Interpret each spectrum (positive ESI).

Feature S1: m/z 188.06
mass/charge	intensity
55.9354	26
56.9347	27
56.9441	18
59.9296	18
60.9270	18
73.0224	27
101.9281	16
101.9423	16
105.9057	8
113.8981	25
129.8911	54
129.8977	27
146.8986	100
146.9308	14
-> Reads as inorganic or metal-containing ion. Estimated probability 0.80. RT 0.6 min.

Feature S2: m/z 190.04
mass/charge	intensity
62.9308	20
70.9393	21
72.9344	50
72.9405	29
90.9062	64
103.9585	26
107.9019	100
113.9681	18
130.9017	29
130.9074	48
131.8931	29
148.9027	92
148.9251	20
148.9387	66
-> Reads as inorganic or metal-containing ion. A better scan would help confirm this. Estimated probability 0.78. RT 0.6 min.

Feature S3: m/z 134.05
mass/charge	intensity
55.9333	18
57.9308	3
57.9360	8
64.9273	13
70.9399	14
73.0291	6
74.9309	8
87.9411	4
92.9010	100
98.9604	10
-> Reads as inorganic or metal-containing ion. Estimated probability 0.80. RT 0.6 min.

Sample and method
Organism or sample type: Mus musculus
Acquired on: ABI Sciex 5600 TripleTOF
Sample: genotype: wild type; material: serum; treatment: untreated control; chromatography: Reversed phase; ACQUITY UPLC BEH C18 (100 x 2.1mm,1.7um)
Title: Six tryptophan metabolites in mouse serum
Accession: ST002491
